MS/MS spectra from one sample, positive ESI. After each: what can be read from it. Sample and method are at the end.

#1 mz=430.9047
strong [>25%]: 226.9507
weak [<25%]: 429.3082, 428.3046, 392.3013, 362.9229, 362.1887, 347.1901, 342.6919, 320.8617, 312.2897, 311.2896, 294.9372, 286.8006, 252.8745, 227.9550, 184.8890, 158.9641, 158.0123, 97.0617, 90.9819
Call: Reads as inorganic or metal-containing ion. RT 10.5 min.

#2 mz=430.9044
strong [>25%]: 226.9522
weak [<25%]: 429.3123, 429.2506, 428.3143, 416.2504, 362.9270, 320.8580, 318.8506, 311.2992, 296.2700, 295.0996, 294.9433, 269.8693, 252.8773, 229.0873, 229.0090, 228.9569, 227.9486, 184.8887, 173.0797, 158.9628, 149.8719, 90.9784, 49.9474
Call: Reads as inorganic or metal-containing ion. This scan alone may not settle the call. RT 11.0 min.

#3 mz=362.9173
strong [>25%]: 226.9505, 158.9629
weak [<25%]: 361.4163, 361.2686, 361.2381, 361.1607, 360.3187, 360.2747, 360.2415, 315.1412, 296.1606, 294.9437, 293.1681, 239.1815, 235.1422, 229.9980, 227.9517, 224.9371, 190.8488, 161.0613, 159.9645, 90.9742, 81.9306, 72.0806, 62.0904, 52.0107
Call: Reads as inorganic or metal-containing ion. RT 11.3 min.

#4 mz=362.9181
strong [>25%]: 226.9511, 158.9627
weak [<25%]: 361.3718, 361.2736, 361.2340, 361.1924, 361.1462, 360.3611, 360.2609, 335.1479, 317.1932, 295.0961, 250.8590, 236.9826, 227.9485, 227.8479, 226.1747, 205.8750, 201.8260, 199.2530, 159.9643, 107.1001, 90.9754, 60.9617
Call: Reads as inorganic or metal-containing ion. RT 11.3 min.

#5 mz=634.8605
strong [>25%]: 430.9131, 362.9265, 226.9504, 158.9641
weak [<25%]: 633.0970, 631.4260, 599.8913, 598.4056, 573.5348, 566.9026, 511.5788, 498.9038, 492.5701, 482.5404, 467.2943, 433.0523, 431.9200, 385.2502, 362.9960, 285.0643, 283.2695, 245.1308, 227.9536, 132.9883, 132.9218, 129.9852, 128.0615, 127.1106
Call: Reads as inorganic or metal-containing ion. This scan alone may not settle the call. RT 11.6 min.

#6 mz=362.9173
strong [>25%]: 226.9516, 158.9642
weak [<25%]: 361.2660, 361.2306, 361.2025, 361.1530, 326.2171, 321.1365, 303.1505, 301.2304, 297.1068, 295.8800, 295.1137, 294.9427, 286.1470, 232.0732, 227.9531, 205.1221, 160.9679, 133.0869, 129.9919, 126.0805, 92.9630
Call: Reads as inorganic or metal-containing ion. RT 11.9 min.

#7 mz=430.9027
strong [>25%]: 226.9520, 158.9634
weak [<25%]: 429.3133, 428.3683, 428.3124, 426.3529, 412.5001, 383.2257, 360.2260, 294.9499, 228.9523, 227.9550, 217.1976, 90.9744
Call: Reads as inorganic or metal-containing ion. RT 12.1 min.

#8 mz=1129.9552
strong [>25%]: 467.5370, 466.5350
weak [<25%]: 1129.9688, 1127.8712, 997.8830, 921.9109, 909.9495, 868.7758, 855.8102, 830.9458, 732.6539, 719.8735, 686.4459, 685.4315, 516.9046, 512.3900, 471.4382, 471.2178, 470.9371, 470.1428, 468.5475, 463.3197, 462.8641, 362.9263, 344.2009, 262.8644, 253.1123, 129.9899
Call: Best ion formula, uncertain: C70H129O10+. Another ion of the same compound would help confirm this. Much of the strong signal is not assigned to this ion. RT 12.1 min.

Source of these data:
Organism or sample type: Cyanobacteria
Instrument: maXis
Preparation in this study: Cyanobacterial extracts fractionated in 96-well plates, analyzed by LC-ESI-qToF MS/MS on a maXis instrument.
Method: LC-ESI-qToF MS/MS, maXis
Project: Cyanobacteria
Repository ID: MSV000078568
